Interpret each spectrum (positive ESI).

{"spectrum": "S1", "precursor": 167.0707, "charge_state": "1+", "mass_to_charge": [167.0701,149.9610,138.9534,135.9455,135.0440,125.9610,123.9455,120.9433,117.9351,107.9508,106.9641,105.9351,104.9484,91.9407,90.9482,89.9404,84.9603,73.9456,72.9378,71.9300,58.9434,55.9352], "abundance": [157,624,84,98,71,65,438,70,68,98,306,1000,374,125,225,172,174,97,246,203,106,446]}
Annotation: Likely inorganic or metal-containing ion. (p = 0.80) The spectrum may be mixed. tR 64 s. Collision energy 40.

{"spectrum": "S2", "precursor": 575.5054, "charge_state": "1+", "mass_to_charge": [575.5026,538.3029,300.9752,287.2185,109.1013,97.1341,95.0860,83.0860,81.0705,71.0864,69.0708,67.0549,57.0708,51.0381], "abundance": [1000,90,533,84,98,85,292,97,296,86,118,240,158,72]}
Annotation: Composition C37H67O4+; not identified further. This scan alone may not settle the call. (p = 0.95). tR 64 s. Collision energy 40.
Annotated peaks: 575.5026 precursor; 109.1013 C8H13+; 95.0860 C7H11+; 83.0860 C6H11+; 81.0705 C6H9+; 71.0864 C5H11+; 69.0708 C5H9+; 67.0549 C5H7+; 57.0708 C4H9+

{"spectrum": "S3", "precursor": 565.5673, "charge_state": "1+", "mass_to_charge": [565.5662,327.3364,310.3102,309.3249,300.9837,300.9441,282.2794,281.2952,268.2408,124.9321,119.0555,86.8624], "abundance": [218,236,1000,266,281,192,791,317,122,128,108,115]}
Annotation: Tentatively N-[2-(hexadecanoylamino)ethyl]octadecanamide, CCCCCCCCCCCCCCCCCC(=O)NCCNC(=O)CCCCCCCCCCCCCCC or a related isomer (C36H72N2O2, [M+H]+). (p = 0.52). tR 64 s. Collision energy 40.
Structure candidates for C36H72N2O2 [M+H]+, most likely first: 0.41 N-[2-(hexadecanoylamino)ethyl]octadecanamide, CCCCCCCCCCCCCCCCCC(=O)NCCNC(=O)CCCCCCCCCCCCCCC; 0.59 other
Annotated peaks: 565.5662 precursor; 327.3364 C20H43N2O+; 310.3102 C20H40NO+; 282.2794 C18H36NO+; 281.2952 C18H37N2+

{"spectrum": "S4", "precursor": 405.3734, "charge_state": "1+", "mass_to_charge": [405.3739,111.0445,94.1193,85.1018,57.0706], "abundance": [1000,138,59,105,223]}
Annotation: Best ion formula, uncertain: C27H49O2+. (p = 0.88). tR 64 s. Collision energy 40.
Structure candidates for C27H48O2 [M+H]+, most likely first: 0.30 4-henicosoxyphenol, CCCCCCCCCCCCCCCCCCCCCOc1ccc(O)cc1; 0.21 3-henicosoxyphenol, CCCCCCCCCCCCCCCCCCCCCOc1cccc(O)c1; 0.05 3-ethoxy-5-nonadecylphenol, CCCCCCCCCCCCCCCCCCCc1cc(O)cc(OCC)c1; 0.44 other
Annotated peaks: 405.3739 precursor; 111.0445 C6H7O2+; 85.1018 C6H13+; 57.0706 C4H9+

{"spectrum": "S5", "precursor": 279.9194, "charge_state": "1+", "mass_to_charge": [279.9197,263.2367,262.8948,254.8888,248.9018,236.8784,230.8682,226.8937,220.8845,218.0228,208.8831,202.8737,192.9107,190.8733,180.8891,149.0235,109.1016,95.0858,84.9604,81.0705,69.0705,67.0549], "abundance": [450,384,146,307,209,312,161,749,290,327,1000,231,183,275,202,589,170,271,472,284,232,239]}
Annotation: Likely inorganic or metal-containing ion. This scan alone may not settle the call. (p = 0.78) The spectrum may be mixed. tR 65 s. Collision energy 40.

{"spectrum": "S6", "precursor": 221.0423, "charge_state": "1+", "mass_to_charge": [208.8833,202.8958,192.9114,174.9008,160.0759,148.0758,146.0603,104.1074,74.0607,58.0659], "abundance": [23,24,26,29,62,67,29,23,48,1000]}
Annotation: Composition C9H10NaO5+; not identified further. This ion alone may not settle the call. The spectrum may be mixed. tR 65 s. Collision energy 40.

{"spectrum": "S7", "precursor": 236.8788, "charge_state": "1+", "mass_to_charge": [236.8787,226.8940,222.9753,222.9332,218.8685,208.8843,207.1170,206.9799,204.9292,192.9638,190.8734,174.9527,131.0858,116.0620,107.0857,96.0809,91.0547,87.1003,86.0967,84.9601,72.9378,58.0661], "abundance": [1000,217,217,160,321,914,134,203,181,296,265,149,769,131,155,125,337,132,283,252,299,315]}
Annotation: Losses from the precursor: H2O to 218.8685, CO to 208.8843. Formula: undetermined. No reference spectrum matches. The spectrum may be mixed. tR 65 s. Collision energy 40.

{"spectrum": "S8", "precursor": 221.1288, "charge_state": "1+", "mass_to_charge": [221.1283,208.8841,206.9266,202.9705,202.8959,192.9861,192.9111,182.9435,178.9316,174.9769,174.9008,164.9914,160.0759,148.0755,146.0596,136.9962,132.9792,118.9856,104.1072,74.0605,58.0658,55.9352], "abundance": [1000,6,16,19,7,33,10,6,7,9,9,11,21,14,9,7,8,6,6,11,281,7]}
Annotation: Likely formula C12H16N2O2 ([M+H]+, ion C12H17N2O2+). This scan alone may not settle the call. (p = 0.76). tR 65 s. Collision energy 40.
Structure candidates for C12H16N2O2 [M+H]+, most likely first: 0.37 O=c1cccc2n1CC1CC2CN(CO)C1; 0.03 C[N+]1([O-])CC2CC(C1)c1cccc(=O)n1C2; 0.60 other
Annotated peaks: 221.1283 precursor; 160.0759 C10H10NO+; 148.0755 C9H10NO+; 58.0658 C3H8N+

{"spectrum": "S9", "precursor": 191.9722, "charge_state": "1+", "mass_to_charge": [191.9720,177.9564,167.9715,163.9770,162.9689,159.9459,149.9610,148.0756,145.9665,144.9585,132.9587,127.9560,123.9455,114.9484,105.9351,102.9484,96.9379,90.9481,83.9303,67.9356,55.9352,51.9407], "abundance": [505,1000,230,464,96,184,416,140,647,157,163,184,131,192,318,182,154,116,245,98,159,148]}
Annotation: Likely inorganic or metal-containing ion. (p = 0.80) The spectrum may be mixed. tR 66 s. Collision energy 40.

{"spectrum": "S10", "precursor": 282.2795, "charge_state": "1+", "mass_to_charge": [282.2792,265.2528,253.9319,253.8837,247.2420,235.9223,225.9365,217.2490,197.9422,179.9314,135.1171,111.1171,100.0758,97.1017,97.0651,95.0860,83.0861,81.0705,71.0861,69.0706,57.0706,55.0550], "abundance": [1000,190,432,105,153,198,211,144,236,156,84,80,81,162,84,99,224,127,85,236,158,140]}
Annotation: Composition C18H36NO+; not identified further. Possibly formed in the source. (p = 0.94). tR 67 s. Collision energy 40.
Annotated peaks: 282.2792 precursor; 265.2528 C18H33O+; 247.2420 C18H31+; 135.1171 C10H15+; 111.1171 C8H15+; 100.0758 C5H10NO+; 97.1017 C7H13+; 97.0651 C6H9O+; 95.0860 C7H11+; 83.0861 C6H11+; 81.0705 C6H9+; 71.0861 C5H11+; 69.0706 C5H9+; 57.0706 C4H9+; 55.0550 C4H7+

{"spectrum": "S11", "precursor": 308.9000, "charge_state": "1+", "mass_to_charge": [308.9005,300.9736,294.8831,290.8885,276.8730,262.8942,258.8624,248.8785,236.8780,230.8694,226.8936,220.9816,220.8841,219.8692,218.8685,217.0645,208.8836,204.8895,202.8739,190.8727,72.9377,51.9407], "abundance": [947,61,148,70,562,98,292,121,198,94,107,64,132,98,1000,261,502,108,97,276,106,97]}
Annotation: Likely inorganic or metal-containing ion. (p = 0.80). tR 68 s. Collision energy 40.

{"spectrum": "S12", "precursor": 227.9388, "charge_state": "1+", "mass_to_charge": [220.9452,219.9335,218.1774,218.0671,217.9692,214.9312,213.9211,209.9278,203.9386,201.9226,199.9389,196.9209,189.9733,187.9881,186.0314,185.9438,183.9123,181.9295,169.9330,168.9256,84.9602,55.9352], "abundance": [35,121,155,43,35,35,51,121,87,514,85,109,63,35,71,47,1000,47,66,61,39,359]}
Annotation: Likely inorganic or metal-containing ion. (p = 0.80). tR 69 s. Collision energy 40.

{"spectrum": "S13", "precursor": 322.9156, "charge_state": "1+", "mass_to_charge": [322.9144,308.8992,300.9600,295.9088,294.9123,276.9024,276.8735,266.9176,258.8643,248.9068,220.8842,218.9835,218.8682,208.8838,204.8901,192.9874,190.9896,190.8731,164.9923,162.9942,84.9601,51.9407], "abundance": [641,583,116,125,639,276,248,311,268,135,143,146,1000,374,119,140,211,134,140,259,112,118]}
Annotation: Likely inorganic or metal-containing ion. (p = 0.80). tR 69 s. Collision energy 40.

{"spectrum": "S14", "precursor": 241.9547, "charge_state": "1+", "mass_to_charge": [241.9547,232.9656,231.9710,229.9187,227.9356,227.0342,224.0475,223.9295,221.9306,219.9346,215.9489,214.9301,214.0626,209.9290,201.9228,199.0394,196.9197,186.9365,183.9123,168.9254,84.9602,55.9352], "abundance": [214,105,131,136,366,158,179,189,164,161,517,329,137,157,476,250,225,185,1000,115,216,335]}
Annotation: Likely inorganic or metal-containing ion. (p = 0.80) The spectrum may be mixed. tR 70 s. Collision energy 40.

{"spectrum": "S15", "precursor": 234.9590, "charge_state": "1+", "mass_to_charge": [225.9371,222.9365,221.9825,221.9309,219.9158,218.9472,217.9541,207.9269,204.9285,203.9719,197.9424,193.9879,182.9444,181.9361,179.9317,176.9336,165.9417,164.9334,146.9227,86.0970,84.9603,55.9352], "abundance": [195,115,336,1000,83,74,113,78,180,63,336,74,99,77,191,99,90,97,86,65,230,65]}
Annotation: Likely inorganic or metal-containing ion. (p = 0.80) The spectrum may be mixed. tR 70 s. Collision energy 40.

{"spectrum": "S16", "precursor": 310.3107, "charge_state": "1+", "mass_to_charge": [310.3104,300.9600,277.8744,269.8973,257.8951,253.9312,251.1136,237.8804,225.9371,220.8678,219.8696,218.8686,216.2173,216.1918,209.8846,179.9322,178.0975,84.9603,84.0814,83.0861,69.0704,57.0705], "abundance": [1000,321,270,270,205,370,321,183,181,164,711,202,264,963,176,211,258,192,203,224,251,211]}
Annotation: Best ion formula, uncertain: C20H40NO+. The call may need more than this one scan. Much of the strong signal is not assigned to this ion. tR 71 s. Collision energy 40.

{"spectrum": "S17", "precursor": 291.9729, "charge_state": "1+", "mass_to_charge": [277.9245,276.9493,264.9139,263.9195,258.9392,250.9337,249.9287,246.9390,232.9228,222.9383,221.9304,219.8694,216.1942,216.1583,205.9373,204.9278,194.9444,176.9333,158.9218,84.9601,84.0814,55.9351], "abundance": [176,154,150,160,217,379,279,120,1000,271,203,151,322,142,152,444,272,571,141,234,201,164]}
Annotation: Likely inorganic or metal-containing ion. (p = 0.80). tR 71 s. Collision energy 40.

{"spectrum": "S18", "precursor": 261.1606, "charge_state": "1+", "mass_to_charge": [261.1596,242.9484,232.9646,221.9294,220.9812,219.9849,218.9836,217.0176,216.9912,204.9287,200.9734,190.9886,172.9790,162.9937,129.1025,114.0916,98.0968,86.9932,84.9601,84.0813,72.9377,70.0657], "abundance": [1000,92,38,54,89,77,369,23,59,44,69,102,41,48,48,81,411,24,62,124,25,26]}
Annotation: Best ion formula, uncertain: C15H21N2O2+. This scan alone may not settle the call. The spectrum may be mixed. tR 71 s. Collision energy 40.

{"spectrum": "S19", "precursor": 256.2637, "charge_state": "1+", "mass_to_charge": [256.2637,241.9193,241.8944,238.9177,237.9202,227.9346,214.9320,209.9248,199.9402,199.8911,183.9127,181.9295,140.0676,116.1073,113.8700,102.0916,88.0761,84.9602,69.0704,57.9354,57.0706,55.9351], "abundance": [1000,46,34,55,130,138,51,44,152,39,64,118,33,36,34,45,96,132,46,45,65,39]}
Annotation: Best ion formula, uncertain: C16H34NO+. This scan alone may not settle the call. tR 71 s. Collision energy 40.

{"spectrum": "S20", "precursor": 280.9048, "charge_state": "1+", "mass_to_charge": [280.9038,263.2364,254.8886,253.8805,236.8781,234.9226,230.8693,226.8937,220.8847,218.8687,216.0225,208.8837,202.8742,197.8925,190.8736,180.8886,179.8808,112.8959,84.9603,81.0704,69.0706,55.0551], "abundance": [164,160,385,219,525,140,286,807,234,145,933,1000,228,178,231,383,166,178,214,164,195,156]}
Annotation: Likely inorganic or metal-containing ion. (p = 0.80) The spectrum may be mixed. tR 71 s. Collision energy 40.

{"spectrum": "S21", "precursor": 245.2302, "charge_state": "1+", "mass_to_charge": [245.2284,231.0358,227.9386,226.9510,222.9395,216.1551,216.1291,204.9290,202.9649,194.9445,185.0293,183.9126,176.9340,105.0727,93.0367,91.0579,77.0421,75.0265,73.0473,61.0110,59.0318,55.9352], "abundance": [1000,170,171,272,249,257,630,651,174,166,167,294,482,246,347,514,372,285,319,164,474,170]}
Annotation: Formula: undetermined. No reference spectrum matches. The spectrum may be mixed. tR 72 s. Collision energy 40.

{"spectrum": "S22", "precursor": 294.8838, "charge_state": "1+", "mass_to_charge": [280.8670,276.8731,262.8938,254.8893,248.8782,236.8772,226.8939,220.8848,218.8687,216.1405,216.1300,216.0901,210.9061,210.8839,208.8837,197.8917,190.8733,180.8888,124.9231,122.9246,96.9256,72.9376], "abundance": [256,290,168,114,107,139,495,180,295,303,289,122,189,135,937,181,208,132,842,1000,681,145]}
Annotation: Likely inorganic or metal-containing ion. This scan alone may not settle the call. (p = 0.78) The spectrum may be mixed. tR 72 s. Collision energy 40.

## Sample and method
Sample origin: Triticum aestivum
Mass spectrometer: Thermo Q Exactive HF-X Orbitrap
This injection: material: grain; method: positive polarity, C18; extract: 80% methanol; strain: Zhengmai 7698; sample source: wheat grains; chromatography: Reversed phase; Thermo Hypersil GOLD C18 (100 x 2.1mm, 1.9um)
Data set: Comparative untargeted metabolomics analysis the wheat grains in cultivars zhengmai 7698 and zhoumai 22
